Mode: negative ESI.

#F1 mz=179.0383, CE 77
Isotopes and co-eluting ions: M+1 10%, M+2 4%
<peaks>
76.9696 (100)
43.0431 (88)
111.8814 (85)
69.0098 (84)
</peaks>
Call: Best ion formula, uncertain: C6H11O4S-. Observed at 93 s.

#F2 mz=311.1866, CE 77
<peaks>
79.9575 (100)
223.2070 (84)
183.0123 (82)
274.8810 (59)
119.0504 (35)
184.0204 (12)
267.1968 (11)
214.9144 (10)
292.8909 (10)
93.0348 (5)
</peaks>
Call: C17H27O5-; most likely C17H28O5 as [M-H]-. No structure assigned. The spectrum may be mixed. Observed at 94 s.

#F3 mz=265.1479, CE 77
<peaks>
96.9602 (100) <HO4S->
265.1479 (72) <precursor>
59.0139 (40) <C2H3O2->
79.9575 (35)
95.9526 (7)
106.0409 (3)
99.0084 (3)
130.0589 (3)
</peaks>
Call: [M-H]- of C12H26O4S; probably Dodecyl sulfate, CCCCCCCCCCCCOS(=O)(=O)O or a near isomer. Likely class: Organic sulfuric acids and derivatives. The spectrum may be mixed. Observed at 94 s.
Ranked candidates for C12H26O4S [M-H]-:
Dodecyl sulfate, CCCCCCCCCCCCOS(=O)(=O)O 0.89
something else 0.11

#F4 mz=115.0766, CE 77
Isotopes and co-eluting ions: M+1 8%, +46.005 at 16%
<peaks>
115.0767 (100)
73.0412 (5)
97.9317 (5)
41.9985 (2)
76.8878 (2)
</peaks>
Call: C6H11O2-; most likely C6H12O2 as [M-H]-. No structure assigned. Observed at 94 s.

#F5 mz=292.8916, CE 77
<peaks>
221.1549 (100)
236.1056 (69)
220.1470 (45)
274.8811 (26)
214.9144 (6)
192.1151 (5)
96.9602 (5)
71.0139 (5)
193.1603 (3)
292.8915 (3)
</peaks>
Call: Reads as inorganic or metal-containing ion. A better scan would help confirm this. The spectrum may be mixed. Observed at 95 s.

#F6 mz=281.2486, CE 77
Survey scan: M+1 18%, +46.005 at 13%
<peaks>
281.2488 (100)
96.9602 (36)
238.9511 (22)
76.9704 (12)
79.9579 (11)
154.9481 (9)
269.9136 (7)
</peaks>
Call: Best ion formula, uncertain: C18H33O2-. Observed at 95 s.

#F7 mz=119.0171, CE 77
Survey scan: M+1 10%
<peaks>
119.0171 (100) <precursor>
76.9702 (61) <CHO2S->
60.9752 (12) <CHOS->
59.9675 (9)
101.0067 (8) <C4H5OS->
92.0253 (4)
94.9805 (4)
101.9245 (2)
60.9715 (2)
66.0100 (2)
</peaks>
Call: Best ion formula, uncertain: C4H7O2S-. Observed at 95 s.

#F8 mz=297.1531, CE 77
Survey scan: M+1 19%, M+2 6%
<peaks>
297.1533 (100) <precursor>
79.9574 (36)
183.0126 (25) <C8H7O3S->
119.0501 (7) <C8H7O->
184.0204 (6) <C8H8O3S-•>
248.2170 (3)
117.1498 (2)
</peaks>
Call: Tentatively 4-decan-3-ylbenzenesulfonic acid, CCCCCCCC(CC)c1ccc(S(=O)(=O)O)cc1 or a related isomer (C16H26O3S, [M-H]-). Observed at 95 s.
Ranked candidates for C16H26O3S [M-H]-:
4-decan-3-ylbenzenesulfonic acid, CCCCCCCC(CC)c1ccc(S(=O)(=O)O)cc1 0.26
4-decan-5-ylbenzenesulfonic acid, CCCCCC(CCCC)c1ccc(S(=O)(=O)O)cc1 0.13
C10-LAS, CCCCCCC(CCC)c1ccc(S(=O)(=O)O)cc1 0.10
4-decan-2-ylbenzenesulfonic acid, CCCCCCCCC(C)c1ccc(S(=O)(=O)O)cc1 0.09
something else 0.42

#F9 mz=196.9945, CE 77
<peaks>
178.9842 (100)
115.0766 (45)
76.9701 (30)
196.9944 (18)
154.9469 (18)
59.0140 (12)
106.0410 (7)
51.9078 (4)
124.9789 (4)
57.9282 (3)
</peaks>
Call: Precursor loses H2O to 178.9842, C3H6 to 154.9469. Formula: undetermined. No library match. Observed at 95 s.

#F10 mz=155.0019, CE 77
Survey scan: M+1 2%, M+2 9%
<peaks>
76.9704 (100) <CHO2S->
59.0139 (59) <C2H3O2->
73.0296 (47) <C3H5O2->
106.9691 (33)
</peaks>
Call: Best ion formula, uncertain: C3H7O5S-. Observed at 96 s.

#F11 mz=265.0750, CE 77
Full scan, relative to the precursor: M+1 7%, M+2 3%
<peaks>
96.9603 (100) <HO4S->
59.0139 (40) <C2H3O2->
79.9576 (28)
95.9525 (5)
172.1445 (3)
244.0745 (3)
212.0250 (3)
59.9320 (3)
121.8314 (3)
</peaks>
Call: Best ion formula, uncertain: C10H17O6S-. Observed at 96 s.

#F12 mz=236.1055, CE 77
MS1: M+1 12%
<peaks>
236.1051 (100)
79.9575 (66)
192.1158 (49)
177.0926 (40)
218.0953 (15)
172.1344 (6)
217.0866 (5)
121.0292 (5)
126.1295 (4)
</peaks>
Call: Precursor loses H2O to 218.0953, CO2 to 192.1158. Formula: undetermined. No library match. Observed at 96 s.

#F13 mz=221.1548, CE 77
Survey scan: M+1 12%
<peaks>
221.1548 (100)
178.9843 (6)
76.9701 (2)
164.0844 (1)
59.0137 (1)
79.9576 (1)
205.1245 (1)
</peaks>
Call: Ion formula C14H21O2-; adduct and structure open. A better scan would help confirm this. Observed at 96 s.

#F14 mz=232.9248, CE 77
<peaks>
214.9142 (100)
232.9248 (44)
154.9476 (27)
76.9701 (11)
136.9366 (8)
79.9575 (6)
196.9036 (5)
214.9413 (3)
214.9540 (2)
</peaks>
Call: Reads as inorganic or metal-containing ion. Observed at 96 s.

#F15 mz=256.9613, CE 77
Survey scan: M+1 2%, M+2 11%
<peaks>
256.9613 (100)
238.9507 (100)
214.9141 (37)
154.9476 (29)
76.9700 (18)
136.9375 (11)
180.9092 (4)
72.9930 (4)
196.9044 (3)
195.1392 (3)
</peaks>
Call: Reads as inorganic or metal-containing ion. Observed at 96 s.

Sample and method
MS platform: Thermo Orbitrap Exploris 240
Run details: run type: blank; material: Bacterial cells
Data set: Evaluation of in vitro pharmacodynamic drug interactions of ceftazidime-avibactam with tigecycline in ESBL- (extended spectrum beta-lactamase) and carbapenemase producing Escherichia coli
